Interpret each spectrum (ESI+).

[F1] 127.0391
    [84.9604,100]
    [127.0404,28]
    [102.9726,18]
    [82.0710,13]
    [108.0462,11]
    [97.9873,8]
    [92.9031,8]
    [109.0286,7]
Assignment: Ion formula probably C6H7O3+. This spectrum alone may not be enough to confirm it. Much of the strong signal is not assigned to this ion. Observed at 1.7 min.

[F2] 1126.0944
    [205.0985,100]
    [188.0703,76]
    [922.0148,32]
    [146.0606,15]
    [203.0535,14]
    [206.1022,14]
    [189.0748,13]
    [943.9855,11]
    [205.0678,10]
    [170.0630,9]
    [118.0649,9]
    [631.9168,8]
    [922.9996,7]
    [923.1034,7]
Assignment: By mass alone: 118.0649 C8H8N+. Formula: undetermined. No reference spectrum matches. Observed at 1.9 min.

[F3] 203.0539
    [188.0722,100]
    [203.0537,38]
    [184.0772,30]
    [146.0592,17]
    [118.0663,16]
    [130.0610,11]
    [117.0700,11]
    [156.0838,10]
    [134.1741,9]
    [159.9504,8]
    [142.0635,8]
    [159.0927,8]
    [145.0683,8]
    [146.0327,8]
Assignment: By mass alone: 117.0700 C9H9+. Formula: undetermined. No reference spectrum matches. Observed at 2.3 min.

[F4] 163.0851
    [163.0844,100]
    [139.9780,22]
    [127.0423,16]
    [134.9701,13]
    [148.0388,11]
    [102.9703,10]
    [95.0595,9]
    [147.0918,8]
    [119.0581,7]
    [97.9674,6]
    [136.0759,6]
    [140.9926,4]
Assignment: By mass alone: 147.0918 C9H11N2+, 136.0759 C8H10NO+. Formula: undetermined. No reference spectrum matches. Observed at 2.3 min.

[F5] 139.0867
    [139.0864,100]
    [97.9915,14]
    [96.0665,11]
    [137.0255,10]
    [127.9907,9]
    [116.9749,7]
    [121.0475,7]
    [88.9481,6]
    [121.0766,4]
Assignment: C7H11N2O+; most likely C7H10N2O as [M+H]+. No structure assigned. Observed at 2.3 min.

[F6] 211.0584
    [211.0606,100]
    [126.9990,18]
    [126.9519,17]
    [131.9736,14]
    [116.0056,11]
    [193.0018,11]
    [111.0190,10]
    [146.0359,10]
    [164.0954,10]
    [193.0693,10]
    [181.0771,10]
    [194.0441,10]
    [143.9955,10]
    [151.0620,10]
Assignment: Formula: undetermined. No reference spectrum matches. Observed at 2.3 min.

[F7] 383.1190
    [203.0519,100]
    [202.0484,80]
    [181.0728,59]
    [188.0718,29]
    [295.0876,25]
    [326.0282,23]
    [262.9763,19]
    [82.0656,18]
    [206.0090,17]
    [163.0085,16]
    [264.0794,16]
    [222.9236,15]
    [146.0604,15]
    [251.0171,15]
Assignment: Ion formula probably C14H16N8NaO4+. Observed at 2.3 min.
Peak formulas, by exact mass: 181.0728 C7H9N4O2+; 146.0604 C9H8NO+; 82.0656 C5H8N+

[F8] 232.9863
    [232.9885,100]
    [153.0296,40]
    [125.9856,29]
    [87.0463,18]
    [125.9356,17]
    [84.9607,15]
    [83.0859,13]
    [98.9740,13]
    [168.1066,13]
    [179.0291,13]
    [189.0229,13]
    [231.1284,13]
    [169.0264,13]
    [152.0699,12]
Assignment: Neutral losses: SO3 to 153.0296. By mass alone: 153.0296 C6H5N2O3+. Formula: undetermined. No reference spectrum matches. Observed at 2.7 min.

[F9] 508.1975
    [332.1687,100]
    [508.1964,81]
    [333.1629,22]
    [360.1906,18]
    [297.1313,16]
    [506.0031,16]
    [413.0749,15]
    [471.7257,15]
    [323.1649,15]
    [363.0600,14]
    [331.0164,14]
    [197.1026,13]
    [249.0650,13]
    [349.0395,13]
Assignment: Ion formula probably C25H31FNO9+. This scan alone may not settle the call. Observed at 3.1 min.

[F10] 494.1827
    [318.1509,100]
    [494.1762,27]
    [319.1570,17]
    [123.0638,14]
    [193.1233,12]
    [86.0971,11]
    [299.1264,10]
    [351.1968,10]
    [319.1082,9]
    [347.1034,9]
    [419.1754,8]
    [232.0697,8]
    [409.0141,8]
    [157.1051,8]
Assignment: Neutral losses: C6H8O6 to 318.1509. By mass alone: 86.0971 C5H12N+. Formula: undetermined. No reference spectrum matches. Observed at 3.4 min.

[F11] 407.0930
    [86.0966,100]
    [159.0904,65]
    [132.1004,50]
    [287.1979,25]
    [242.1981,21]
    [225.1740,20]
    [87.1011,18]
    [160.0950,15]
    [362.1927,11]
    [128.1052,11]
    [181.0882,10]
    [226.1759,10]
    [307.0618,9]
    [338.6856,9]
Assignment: Ion formula probably C20H21Cl2N2O3+. Observed at 3.6 min.

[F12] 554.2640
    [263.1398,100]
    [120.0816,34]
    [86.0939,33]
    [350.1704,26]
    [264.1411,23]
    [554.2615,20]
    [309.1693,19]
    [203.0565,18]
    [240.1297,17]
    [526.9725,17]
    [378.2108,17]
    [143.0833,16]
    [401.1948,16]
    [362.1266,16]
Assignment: Ion formula probably C28H36N5O7+. This scan alone may not settle the call. Observed at 3.8 min.
Peak formulas, by exact mass: 554.2615 C28H36N5O7+ (precursor); 401.1948 C21H27N3O5+•; 362.1266 C19H16N5O3+ loss of C9H20O4; 350.1704 C17H24N3O5+; 263.1398 C14H19N2O3+; 240.1297 C6H18N5O5+; 120.0816 C8H10N+

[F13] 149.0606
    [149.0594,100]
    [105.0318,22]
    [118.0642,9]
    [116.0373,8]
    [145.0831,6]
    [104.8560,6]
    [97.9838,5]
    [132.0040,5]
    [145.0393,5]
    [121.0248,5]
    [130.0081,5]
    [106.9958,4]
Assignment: Ion formula probably C9H9O2+. This scan alone may not settle the call. Observed at 3.9 min.

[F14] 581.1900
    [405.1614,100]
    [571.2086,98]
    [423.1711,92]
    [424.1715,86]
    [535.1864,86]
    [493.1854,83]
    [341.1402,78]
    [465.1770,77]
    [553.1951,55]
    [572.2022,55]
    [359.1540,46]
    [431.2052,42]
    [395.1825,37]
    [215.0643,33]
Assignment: Neutral losses: CO to 553.1951, CH2O2 to 535.1864. Formula: undetermined. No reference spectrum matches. Observed at 4.1 min.

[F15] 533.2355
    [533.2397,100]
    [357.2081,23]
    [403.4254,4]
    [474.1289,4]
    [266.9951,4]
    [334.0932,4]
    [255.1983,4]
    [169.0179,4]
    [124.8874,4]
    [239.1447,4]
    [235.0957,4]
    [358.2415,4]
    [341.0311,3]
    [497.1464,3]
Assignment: Ion formula probably C26H38NaO10+. Observed at 4.3 min.

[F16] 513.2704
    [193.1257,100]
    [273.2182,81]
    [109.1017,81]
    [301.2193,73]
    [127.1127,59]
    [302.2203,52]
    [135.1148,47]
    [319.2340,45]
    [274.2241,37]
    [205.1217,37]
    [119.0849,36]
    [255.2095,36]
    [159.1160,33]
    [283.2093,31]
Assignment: By mass alone: 127.1127 C8H15O+, 109.1017 C8H13+. Formula: undetermined. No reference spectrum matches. Observed at 4.8 min.

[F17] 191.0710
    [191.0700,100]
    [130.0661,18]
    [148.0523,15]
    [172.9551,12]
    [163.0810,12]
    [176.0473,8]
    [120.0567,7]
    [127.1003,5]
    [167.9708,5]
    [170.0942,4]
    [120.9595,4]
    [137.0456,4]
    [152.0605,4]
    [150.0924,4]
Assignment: By mass alone: 130.0661 C9H8N+. Formula: undetermined. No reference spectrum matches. Observed at 4.9 min.

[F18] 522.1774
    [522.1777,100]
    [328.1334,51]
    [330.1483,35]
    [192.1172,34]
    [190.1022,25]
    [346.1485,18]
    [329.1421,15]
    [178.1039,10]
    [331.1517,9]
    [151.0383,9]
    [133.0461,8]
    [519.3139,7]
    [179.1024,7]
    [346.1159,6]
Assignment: Formula: undetermined. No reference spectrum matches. Observed at 5.6 min.

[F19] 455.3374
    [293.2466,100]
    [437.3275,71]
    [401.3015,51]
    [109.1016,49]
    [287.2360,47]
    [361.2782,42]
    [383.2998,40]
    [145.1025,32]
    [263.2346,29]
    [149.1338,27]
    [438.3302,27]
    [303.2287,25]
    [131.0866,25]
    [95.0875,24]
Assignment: Ion formula probably C26H47O6+. Observed at 8.3 min.

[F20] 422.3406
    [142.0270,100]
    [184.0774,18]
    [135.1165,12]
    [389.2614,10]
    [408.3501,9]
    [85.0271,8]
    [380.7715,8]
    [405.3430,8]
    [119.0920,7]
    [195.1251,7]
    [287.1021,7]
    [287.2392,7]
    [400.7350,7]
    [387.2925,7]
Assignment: By mass alone: 135.1165 C10H15+. Formula: undetermined. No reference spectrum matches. Observed at 9.0 min.

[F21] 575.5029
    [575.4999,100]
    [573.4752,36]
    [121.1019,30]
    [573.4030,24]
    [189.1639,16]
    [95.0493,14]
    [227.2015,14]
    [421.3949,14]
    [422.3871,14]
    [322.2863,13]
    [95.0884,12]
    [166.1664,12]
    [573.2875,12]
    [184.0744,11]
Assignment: By mass alone: 121.1019 C9H13+, 95.0493 C6H7O+. Formula: undetermined. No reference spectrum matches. Observed at 13.5 min.

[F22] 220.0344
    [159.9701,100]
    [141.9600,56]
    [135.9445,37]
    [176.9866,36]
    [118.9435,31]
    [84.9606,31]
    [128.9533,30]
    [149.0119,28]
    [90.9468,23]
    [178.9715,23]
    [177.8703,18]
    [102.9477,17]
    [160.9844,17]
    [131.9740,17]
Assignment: Likely inorganic or metal-containing ion. Observed at 15.0 min.

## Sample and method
Organism: Homo sapiens
Instrument: maXis 4G
Preparation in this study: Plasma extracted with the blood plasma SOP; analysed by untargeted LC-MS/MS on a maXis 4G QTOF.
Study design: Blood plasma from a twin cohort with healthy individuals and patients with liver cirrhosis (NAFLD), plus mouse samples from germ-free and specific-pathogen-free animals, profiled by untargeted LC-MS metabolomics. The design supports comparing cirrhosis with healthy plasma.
Material: blood plasma
Clinical group: healthy
Project: Nobel twin study blood plasma
Keywords: blood, serum, twins, NAFLD, Cirrhosis
MassIVE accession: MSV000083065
